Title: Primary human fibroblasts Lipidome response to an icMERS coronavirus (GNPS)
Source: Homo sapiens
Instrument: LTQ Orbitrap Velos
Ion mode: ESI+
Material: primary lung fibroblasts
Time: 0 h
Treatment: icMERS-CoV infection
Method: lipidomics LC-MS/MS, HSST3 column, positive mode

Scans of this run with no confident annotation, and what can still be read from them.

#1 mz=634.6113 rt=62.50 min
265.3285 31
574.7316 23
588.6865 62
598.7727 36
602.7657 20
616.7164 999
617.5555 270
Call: Likely inorganic or metal-containing ion. Estimated probability 0.80.

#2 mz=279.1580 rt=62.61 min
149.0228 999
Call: [M+H]+ of C16H22O4; a weak lead is Dibutyl phthalate, CCCCOC(=O)c1ccccc1C(=O)OCCCC or something close to it. Estimated probability 0.52.
Chance of each structure for C16H22O4 [M+H]+: Dibutyl phthalate, CCCCOC(=O)c1ccccc1C(=O)OCCCC 0.52 | Diisobutyl phthalate, CC(C)COC(=O)c1ccccc1C(=O)OCC(C)C 0.07 | MEHP, CCCCC(CC)COC(=O)c1ccccc1C(=O)O 0.05 | other 0.36
Peak formulas, by exact mass: 149.0228 = C8H5O3+

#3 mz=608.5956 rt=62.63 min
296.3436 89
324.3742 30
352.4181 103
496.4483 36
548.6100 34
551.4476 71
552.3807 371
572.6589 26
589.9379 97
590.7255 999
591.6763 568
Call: Ion formula probably C39H78NO3+. This scan alone may not settle the call.

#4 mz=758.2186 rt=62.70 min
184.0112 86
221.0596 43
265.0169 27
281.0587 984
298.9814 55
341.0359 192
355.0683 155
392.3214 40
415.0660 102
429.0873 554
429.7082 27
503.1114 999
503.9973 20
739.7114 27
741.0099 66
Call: Likely siloxane background ion. This scan alone may not settle the call. Estimated probability 0.93.

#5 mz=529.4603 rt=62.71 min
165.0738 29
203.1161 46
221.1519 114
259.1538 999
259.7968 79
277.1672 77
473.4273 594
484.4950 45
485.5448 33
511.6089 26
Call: The ion is C35H61O3+. This scan alone may not settle the call. Much of the strong signal is not assigned to this ion.

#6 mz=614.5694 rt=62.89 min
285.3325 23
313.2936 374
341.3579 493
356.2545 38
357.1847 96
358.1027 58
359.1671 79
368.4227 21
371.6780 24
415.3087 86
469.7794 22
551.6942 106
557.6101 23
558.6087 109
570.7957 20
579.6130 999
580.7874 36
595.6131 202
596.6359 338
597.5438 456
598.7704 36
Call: Ion formula probably C37H76NO5+.

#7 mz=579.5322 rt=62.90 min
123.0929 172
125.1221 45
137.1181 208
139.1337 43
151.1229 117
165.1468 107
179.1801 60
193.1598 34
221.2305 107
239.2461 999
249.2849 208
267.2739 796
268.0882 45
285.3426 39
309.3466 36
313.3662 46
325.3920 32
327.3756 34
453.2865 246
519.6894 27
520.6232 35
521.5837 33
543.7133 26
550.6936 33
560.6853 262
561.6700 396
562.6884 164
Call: The ion is C37H71O4+. This scan alone may not settle the call.

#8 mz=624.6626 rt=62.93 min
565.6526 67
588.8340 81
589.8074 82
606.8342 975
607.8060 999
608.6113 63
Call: The ion is C41H86NO2+. This scan alone may not settle the call.

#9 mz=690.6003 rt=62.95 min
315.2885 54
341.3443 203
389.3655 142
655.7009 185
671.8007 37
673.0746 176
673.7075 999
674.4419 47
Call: The ion is C43H80NO5+. This scan alone may not settle the call. Much of the strong signal is not assigned to this ion.

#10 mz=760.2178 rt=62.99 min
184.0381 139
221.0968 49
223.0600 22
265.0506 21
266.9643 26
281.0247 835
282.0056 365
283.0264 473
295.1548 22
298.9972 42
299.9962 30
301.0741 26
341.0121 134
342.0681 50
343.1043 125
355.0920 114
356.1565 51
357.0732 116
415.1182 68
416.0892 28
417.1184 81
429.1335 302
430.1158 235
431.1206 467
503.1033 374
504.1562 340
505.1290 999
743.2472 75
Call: Likely siloxane background ion. This scan alone may not settle the call. Estimated probability 0.93.

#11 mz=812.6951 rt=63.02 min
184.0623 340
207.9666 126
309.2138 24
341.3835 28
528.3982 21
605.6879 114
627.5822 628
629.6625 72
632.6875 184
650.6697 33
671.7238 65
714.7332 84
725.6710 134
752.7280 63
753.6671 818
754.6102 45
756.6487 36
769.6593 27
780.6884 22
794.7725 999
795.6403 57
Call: Ion formula probably C48H94NO8+. This ion alone may not settle the call.

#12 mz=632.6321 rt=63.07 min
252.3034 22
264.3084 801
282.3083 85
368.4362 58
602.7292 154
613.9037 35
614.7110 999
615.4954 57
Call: The ion is C42H82NO2+. This scan alone may not settle the call. Much of the strong signal is not assigned to this ion.

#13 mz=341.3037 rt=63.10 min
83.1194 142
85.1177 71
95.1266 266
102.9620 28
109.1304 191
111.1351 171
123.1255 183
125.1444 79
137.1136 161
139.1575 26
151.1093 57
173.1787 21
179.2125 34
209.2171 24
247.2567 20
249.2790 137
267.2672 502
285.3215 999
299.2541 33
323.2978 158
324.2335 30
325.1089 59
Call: Ion formula probably C21H41O3+. Much of the strong signal is not assigned to this ion.

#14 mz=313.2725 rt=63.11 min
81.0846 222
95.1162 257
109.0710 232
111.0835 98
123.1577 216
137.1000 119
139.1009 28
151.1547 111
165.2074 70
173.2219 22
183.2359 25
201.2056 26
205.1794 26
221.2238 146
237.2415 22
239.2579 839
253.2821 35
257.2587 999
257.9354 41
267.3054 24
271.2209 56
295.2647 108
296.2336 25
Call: The ion is C19H37O3+. This scan alone may not settle the call. Much of the strong signal is not assigned to this ion.

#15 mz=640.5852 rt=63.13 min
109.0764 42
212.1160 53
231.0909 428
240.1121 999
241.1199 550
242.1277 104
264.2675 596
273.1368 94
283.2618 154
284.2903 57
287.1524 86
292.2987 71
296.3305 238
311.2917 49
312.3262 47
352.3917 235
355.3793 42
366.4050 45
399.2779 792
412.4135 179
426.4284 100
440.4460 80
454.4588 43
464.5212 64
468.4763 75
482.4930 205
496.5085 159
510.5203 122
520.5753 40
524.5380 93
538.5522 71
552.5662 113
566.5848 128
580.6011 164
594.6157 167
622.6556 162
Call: Ion formula probably C39H78NO5+.

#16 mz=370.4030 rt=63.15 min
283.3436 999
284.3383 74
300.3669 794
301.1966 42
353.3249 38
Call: The ion is C24H52NO+. This scan alone may not settle the call. Much of the strong signal is not assigned to this ion.
